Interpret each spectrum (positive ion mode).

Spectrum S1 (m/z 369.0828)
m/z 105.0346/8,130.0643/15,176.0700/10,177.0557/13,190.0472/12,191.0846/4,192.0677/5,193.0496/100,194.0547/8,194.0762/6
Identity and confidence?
Precursor loses C6H8O6 to 193.0496. Low-mass fragments fit 130.0643 C9H8N+. Retention 1.1 min.

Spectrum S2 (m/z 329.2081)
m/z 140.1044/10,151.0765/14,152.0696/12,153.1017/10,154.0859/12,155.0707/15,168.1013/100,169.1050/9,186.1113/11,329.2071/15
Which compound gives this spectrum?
Ion C16H29N2O5+, likely [M+H]+ of C16H28N2O5; structure open. This scan alone may not settle the call. Estimated probability 0.75. Retention 2.3 min.
Annotated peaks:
  329.2071: C16H29N2O5+ (precursor)
  186.1113: C9H16NO3+
  168.1013: C9H14NO2+
  155.0707: C8H11O3+
  154.0859: C8H12NO2+
  153.1017: C8H13N2O+
  152.0696: C8H10NO2+
Candidates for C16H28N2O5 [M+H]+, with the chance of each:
  C[N+](C)(C)CC(CC(=O)[O-])OC(=O)CCC(=O)N1CCCCC1 (in silico) (13%)
  not listed (87%)

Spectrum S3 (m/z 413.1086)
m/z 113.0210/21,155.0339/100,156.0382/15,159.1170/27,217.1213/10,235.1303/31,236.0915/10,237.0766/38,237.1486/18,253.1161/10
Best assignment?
Best ion formula, uncertain: C18H21O11+. Estimated probability 0.53. Retention 3.7 min.
Annotated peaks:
  237.0766: C12H13O5+
  217.1213: C14H17O2+
  159.1170: C12H15+
  155.0339: C7H7O4+

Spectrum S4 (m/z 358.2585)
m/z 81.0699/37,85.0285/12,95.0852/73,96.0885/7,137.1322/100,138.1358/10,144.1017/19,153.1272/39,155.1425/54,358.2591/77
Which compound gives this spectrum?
Ion C19H36NO5+, likely [M+H]+ of C19H35NO5; structure open. Estimated probability 0.76. Retention 4.5 min.
Annotated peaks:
  358.2591: C19H36NO5+ (precursor)
  155.1425: C10H19O+
  153.1272: C10H17O+
  144.1017: C7H14NO2+
  137.1322: C10H17+
  95.0852: C7H11+
  85.0285: C4H5O2+
  81.0699: C6H9+

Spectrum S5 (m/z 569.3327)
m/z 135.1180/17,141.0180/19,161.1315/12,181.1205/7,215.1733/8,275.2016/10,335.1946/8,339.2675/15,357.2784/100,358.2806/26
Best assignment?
Best ion formula, uncertain: C30H49O10+. Another ion of the same compound would help confirm this. Estimated probability 0.89. Retention 5.2 min.
Annotated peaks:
  357.2784: C24H37O2+
  339.2675: C24H35O+
  275.2016: C18H27O2+
  161.1315: C12H17+
  141.0180: C6H5O4+

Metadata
Source: Homo sapiens
Mass spectrometer: maXis
Material: urine
Treatment: storage in freezer for 3 months
Dataset: Urine Storage Study 5.16.22
